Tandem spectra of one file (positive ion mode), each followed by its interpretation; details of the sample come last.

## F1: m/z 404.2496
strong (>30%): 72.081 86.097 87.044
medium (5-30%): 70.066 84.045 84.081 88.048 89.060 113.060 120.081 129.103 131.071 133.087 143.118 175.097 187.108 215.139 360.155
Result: Small ions: 143.118 C7H15N2O+, 133.087 C6H13O3+, 131.071 C6H11O3+, 129.103 C6H13N2O+, 120.081 C8H10N+, 113.060 C6H9O2+, 89.060 C4H9O2+, 87.044 C4H7O2+, 86.097 C5H12N+, 84.081 C5H10N+, 84.045 C4H6NO+, 72.081 C4H10N+, 70.066 C4H8N+. Often a marker: 120.081 (phenylalanine immonium), 89.060 (polyethylene glycol unit), 84.081 (lysine or pipecolate immonium); isomers are possible. No formula scored well. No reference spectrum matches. Retention time: 138 s.

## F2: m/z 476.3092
strong (>30%): 70.066 86.097 89.060 [C4H9O2+] 133.086 [C6H13O3+]
medium (5-30%): 72.081 84.081 116.071 120.081 140.069 177.113 [C8H17O4+] 180.103 [C10H14NO2+] 185.166 219.150 229.155 247.145 263.140 307.129 352.152
Result: Best ion formula, uncertain: C20H46NO11+. This scan alone may not settle the call. Retention time: 183 s.

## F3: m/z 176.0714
strong (>30%): 130.066 [C9H8N+ (CH2O2 lost)]
medium (5-30%): 59.050 75.027 131.069 147.092 157.076 176.071 [C10H10NO2+ precursor]
weak (<5%): 128.951
Result: C10H10NO2+; most likely C10H9NO2 as [M+H]+. No structure assigned. Retention time: 184 s.

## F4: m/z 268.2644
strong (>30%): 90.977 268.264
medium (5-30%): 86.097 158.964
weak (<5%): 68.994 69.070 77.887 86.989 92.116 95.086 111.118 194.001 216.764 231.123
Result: Small ions: 111.118 C8H15+, 95.086 C7H11+, 86.097 C5H12N+, 69.070 C5H9+. Often a marker: 86.097 (leucine or isoleucine immonium); isomers are possible. No formula scored well. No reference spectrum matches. Retention time: 389 s.

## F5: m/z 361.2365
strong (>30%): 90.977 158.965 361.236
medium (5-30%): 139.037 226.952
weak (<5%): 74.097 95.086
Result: The ion is C20H34NaO4+. This scan alone may not settle the call. Some main peaks are unassigned, so the spectrum may be mixed. Retention time: 274 s.

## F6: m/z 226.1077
strong (>30%): 83.049 [C5H7O+ (C6H9NO3 lost)] 90.977 111.044 [C6H7O2+ (C5H9NO2 lost)] 121.102 [C9H13+ (C2H3NO4 lost)] 166.087 [C9H12NO2+ (C2H4O2 lost)] 226.108 [C11H16NO4+ precursor]
medium (5-30%): 55.055 [C4H7+ (C7H9NO4 lost)] 71.050 [C4H7O+ (C7H9NO3 lost)] 99.044 [C5H7O2+ (C6H9NO2 lost)] 105.070 [C8H9+ (C3H7NO4 lost)] 107.086 [C8H11+ (C3H5NO4 lost)] 119.086 [C9H11+ (C2H5NO4 lost)] 126.055 [C6H8NO2+ (C5H8O2 lost)] 145.032 163.112 184.098 [C9H14NO3+ (C2H2O lost)] 191.108 194.118
Result: Best ion formula, uncertain: C11H16NO4+. Retention time: 166 s.

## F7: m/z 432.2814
strong (>30%): 89.060 [C4H9O2+ from *CCOCCO] 133.086 [C6H13O3+ from *CCOCCOCCO]
medium (5-30%): 70.066 72.081 84.081 86.097 120.081 126.092 177.113 [C8H17O4+ from *CCOCCOCCOCCO] 180.103 [C10H14NO2+] 217.123 [C14H17O2+] 263.128 264.133 415.255 [C18H39O10+ (NH3 lost)]
weak (<5%): 116.071 149.061 263.141 308.115
Result: [M+NH4]+ of C18H38O10, probably Nonaethylene glycol, OCCOCCOCCOCCOCCOCCOCCOCCOCCO. Likely class: Organooxygen compounds. Retention time: 182 s.
Chance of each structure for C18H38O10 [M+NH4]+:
  0.79 Nonaethylene glycol, OCCOCCOCCOCCOCCOCCOCCOCCOCCO
  0.21 other

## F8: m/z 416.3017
strong (>30%): 93.070 [C7H9+] 180.102 [C10H14NO2+] 294.137
medium (5-30%): 55.055 [C4H7+] 83.086 [C6H11+] 95.086 [C7H11+] 107.050 [C7H7O+] 107.086 [C8H11+] 111.081 [C7H11O+] 126.092 129.055 [C6H9O3+] 189.128 [C13H17O+] 205.123 [C13H17O2+] 207.139 [C13H19O2+] 235.134 295.145 299.201 [C20H27O2+ (C2H15NO4 lost)] 317.212 [C20H29O3+ (C2H13NO3 lost)]
Result: Best ion formula, uncertain: C22H42NO6+. The call may need more than this one scan. Retention time: 199 s.

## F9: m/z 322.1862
strong (>30%): 108.081 166.087 [C9H12NO2+ (C5H16O5 lost)] 168.102 [C9H14NO2+ (C5H14O5 lost)] 180.103
medium (5-30%): 81.070 [C6H9+] 95.086 [C7H11+] 97.065 [C6H9O+] 111.081 [C7H11O+] 138.092 147.081 [C10H11O+ (C4H17NO6 lost)] 156.102 [C8H14NO2+ (C6H14O5 lost)] 157.050 [C7H9O4+ (C7H19NO3 lost)] 164.071 [C9H10NO2+ (C5H18O5 lost)] 181.087 181.106 198.113 245.165 305.187
Result: Best ion formula, uncertain: C14H28NO7+. The call may need more than this one scan. Retention time: 218 s.

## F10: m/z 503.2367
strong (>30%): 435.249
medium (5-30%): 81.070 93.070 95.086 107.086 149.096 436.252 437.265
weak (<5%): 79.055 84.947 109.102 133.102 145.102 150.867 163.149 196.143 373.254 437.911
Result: Small ions: 149.096 C10H13O+, 107.086 C8H11+, 95.086 C7H11+, 93.070 C7H9+, 81.070 C6H9+. No formula scored well. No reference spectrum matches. Retention time: 270 s.

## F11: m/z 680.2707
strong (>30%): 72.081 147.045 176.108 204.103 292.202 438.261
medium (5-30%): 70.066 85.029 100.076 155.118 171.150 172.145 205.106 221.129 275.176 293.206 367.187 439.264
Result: Small ions: 172.145 C8H18N3O+, 171.150 C9H19N2O+, 155.118 C8H15N2O+, 100.076 C5H10NO+, 85.029 C4H5O2+, 72.081 C4H10N+, 70.066 C4H8N+. Ranked ion formulas (unconfirmed): C33H42N7O5S2+ (score 0.12, explains 100%). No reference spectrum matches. Retention time: 28 s.

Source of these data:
Organism or sample type: Homo sapiens
MS platform: Q Exactive
Method: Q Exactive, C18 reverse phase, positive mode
Treatment: vegan diet
Extract: methanol-water (1:1)
Material form: aqueous
Material: feces
Title: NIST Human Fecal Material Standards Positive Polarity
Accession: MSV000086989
